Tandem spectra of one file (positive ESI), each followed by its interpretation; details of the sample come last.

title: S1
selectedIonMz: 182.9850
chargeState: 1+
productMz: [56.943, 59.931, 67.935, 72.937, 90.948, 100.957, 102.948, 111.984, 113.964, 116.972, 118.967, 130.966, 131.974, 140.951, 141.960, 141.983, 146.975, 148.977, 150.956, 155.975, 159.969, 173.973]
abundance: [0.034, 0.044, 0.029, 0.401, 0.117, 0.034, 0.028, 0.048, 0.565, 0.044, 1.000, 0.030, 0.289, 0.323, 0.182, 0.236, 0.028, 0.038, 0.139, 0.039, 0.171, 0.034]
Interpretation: Likely inorganic or metal-containing ion. Confidence 0.80. RT 12.2 min.

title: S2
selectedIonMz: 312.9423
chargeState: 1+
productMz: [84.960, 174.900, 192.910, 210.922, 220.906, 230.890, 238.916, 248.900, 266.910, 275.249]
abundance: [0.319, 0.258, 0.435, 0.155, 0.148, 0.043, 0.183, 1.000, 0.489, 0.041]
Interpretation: Likely inorganic or metal-containing ion. Confidence 0.80. RT 12.2 min.

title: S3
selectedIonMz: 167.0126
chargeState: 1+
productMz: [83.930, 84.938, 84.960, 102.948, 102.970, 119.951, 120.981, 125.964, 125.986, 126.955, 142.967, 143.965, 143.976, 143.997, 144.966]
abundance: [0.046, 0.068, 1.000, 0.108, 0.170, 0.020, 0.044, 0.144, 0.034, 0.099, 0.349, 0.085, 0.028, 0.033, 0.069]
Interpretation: Likely inorganic or metal-containing ion. Confidence 0.80. RT 12.2 min.

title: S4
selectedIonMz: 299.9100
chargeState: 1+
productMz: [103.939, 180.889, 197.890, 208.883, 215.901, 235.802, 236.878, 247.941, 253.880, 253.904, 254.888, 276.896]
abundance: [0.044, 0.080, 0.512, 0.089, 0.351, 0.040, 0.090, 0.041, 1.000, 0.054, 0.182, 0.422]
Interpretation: Likely inorganic or metal-containing ion. Confidence 0.80. RT 12.2 min.

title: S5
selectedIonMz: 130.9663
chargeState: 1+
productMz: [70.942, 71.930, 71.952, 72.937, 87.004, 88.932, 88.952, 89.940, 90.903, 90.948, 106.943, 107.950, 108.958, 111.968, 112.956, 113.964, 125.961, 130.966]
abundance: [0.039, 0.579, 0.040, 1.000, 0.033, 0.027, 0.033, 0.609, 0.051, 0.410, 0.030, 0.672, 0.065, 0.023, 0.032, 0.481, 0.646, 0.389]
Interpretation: Likely inorganic or metal-containing ion. Confidence 0.80. RT 12.2 min.

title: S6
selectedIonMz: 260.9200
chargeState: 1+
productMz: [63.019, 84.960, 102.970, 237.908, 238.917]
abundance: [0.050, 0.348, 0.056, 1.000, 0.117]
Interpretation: Likely inorganic or metal-containing ion. A better scan would help confirm this. Confidence 0.78. RT 12.2 min.

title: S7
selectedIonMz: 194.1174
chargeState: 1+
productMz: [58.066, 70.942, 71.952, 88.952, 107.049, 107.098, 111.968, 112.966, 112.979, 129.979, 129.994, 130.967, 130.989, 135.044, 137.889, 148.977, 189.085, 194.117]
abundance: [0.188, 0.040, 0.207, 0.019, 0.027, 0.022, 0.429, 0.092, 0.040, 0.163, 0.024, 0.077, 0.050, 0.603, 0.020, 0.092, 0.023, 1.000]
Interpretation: C11H16NO2+; most likely C11H16NO2 as [M]+. No structure assigned. RT 12.3 min.

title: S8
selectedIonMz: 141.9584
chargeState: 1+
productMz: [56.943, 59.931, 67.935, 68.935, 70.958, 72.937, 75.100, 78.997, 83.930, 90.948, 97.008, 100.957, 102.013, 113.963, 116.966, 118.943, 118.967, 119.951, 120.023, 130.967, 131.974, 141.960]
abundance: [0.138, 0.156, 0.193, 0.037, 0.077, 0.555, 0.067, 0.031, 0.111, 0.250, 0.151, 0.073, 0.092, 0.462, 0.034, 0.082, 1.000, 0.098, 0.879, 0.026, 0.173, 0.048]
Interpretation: Likely inorganic or metal-containing ion. Confidence 0.80. RT 12.3 min.

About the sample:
Organism: Rattus norvegicus
Instrument: Q Exactive
Preparation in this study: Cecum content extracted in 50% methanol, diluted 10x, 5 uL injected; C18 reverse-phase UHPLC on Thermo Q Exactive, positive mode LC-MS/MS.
Material: cecum
Method: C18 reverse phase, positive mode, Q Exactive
Extract: 50% MeOH
Setting: site NY
Data set: CMI - SEED - Cecum Metabolomics
Keywords: rat, cecum, SEED, CMI
Repository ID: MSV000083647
